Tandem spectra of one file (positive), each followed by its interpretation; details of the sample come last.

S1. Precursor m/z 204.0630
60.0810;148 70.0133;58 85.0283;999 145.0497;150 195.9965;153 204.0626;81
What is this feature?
Small ions: 145.0497 C6H9O4+, 85.0283 C4H5O2+, 60.0810 C3H10N+. Possible markers: 85.0283 (the acylcarnitine marker). No formula scored well. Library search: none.

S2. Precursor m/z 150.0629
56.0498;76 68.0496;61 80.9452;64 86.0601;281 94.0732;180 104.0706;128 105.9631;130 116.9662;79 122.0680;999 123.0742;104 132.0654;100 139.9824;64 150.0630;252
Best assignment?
Neutral losses: CO to 122.0680. Small ions: 104.0706 C4H10NO2+, 86.0601 C4H8NO+, 68.0496 C4H6N+, 56.0498 C3H6N+. No formula scored well. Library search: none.

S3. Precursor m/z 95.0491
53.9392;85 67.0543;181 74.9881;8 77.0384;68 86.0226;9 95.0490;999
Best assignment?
Likely formula C6H6O ([M+H]+, ion C6H7O+). Estimated probability 0.76.
Possible structures for C6H6O [M+H]+ (probability): Oxepine, C1=CC=COC=C1 (0.07); 2-methylidenecyclopent-3-en-1-one, C=C1C=CCC1=O (0.05); 4-methylidenecyclopent-2-en-1-one, C=C1C=CC(=O)C1 (0.05); Oxanorbornadiene, C1=CC2C=CC1O2 (0.03); none of these (0.80)
Peak formulas, by exact mass: 67.0543 C5H7+ (loss of CO); 77.0384 C6H5+ (loss of H2O); 95.0490 precursor

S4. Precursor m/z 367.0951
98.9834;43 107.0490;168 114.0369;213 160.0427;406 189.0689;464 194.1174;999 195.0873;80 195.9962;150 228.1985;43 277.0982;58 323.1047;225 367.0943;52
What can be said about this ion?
Neutral losses: CO2 to 323.1047. Tentative formulas, best first: C16H19N2O6S+ (score 0.80, explains 75%). If right, neutral C16H18N2O6S, [M+H]+. Under C16H19N2O6S+: assigned ions: 323.1047 C15H19N2O4S+, 194.1174 C11H16NO2+, 160.0427 C6H10NO2S+, 114.0369 C5H8NS+, 107.0490 C7H7O+. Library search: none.

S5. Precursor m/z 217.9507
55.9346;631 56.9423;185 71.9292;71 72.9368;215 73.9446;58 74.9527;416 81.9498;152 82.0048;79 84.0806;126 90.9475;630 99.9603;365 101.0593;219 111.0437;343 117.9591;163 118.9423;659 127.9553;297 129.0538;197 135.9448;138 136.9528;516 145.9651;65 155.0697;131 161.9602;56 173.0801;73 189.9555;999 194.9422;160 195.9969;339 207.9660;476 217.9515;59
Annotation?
Likely inorganic or metal-containing ion. Estimated probability 0.80.

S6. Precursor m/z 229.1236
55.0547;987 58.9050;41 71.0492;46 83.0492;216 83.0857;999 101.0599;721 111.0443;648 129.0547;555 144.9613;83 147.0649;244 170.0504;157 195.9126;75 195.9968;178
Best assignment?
Neutral losses: C3H9N to 170.0504. Small ions: 111.0443 C6H7O2+, 83.0857 C6H11+, 83.0492 C5H7O+, 55.0547 C4H7+. No formula scored well. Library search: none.

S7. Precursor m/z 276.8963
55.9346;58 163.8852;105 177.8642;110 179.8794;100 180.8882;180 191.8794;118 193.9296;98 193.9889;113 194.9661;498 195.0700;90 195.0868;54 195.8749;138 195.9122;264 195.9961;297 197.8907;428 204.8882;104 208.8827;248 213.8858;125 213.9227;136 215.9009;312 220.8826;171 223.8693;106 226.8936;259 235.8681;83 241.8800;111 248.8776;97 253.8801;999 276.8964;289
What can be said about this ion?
Likely inorganic or metal-containing ion. Estimated probability 0.65.

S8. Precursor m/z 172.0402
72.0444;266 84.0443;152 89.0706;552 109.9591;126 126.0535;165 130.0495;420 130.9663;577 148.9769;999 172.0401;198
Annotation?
No formula scored well. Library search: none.

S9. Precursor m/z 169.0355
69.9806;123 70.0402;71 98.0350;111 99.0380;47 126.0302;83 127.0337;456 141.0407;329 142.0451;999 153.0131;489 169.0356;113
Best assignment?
The ion is C5H5N4O3+. Much of the strong signal is not assigned to this ion.

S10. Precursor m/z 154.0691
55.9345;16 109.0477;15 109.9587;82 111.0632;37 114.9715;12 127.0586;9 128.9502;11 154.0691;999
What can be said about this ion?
Neutral losses: HCN to 127.0586, HNCO to 111.0632, CH3NO to 109.0477. No formula scored well. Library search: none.

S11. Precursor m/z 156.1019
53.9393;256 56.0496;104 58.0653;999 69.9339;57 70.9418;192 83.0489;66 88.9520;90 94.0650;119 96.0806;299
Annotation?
Likely formula C8H13NO2 ([M+H]+, ion C8H14NO2+). Estimated probability 0.75.
Peak formulas, by exact mass: 56.0496 C3H6N+; 58.0653 C3H8N+ (loss of C5H6O2); 83.0489 C5H7O+ (loss of C3H7NO); 94.0650 C6H8N+ (loss of C2H6O2); 96.0806 C6H10N+ (loss of C2H4O2)

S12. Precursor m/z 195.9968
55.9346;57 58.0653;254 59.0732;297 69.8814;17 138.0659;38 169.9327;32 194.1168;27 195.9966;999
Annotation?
No formula scored well. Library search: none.

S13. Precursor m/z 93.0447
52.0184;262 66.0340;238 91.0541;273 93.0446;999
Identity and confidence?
Best ion formula, uncertain: C5H5N2+. Estimated probability 0.81.
Peak formulas, by exact mass: 52.0184 C3H2N+ (loss of C2H3N); 66.0340 C4H4N+ (loss of HCN); 93.0446 precursor

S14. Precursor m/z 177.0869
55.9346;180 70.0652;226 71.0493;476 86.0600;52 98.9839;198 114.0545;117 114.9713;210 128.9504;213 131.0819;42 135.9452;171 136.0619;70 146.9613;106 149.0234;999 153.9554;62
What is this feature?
Best ion formula, uncertain: C6H13N2O4+. Much of the strong signal is not assigned to this ion.

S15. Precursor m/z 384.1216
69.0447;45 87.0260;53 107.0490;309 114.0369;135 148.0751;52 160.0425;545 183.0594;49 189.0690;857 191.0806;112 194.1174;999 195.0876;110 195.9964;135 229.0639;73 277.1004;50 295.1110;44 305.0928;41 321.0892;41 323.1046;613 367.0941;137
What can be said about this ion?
Likely formula C16H21N3O6S ([M+H]+, ion C16H22N3O6S+). Estimated probability 0.79.
Possible structures for C16H21N3O6S [M+H]+ (probability): amoxicilloic acid, CC1(C)SC(C(NC(=O)C(N)c2ccc(O)cc2)C(=O)O)NC1C(=O)O (0.52); CC(C)(S)C(N=CC(NC(=O)C(N)c1ccc(O)cc1)C(=O)O)C(=O)O (0.05); none of these (0.43)
Peak formulas, by exact mass: 69.0447 C3H5N2+; 87.0260 C4H7S+; 107.0490 C7H7O+; 114.0369 C5H8NS+; 148.0751 C9H10NO+; 160.0425 C6H10NO2S+; 183.0594 C8H11N2OS+; 191.0806 C10H11N2O2+; 194.1174 C11H16NO2+; 229.0639 C9H13N2O3S+; 277.1004 C14H17N2O2S+; 295.1110 C14H19N2O3S+ (loss of C2H3NO3); 321.0892 C15H17N2O4S+ (loss of CH5NO2); 323.1046 C15H19N2O4S+ (loss of CH3NO2)

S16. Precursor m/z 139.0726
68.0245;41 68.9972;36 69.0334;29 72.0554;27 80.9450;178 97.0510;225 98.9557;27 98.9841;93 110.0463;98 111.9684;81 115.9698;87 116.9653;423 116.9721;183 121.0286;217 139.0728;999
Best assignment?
Small ions: 97.0510 C3H5N4+, 72.0554 C2H6N3+, 69.0334 C4H5O+, 68.0245 C2H2N3+. No formula scored well. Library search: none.

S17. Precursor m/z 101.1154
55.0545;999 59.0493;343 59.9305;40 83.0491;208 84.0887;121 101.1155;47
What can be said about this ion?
Neutral losses: NH3 to 84.0887. No formula scored well. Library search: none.

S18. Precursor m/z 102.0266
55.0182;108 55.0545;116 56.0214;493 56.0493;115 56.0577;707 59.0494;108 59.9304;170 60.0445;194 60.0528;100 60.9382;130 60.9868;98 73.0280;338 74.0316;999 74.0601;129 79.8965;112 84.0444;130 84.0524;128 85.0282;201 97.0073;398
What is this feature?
Neutral losses: CO to 74.0316, CH2O2 to 56.0214. No formula scored well. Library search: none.

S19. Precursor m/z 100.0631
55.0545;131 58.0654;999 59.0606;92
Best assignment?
Small ions: 59.0606 C2H7N2+, 58.0654 C3H8N+, 55.0545 C4H7+. No formula scored well. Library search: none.
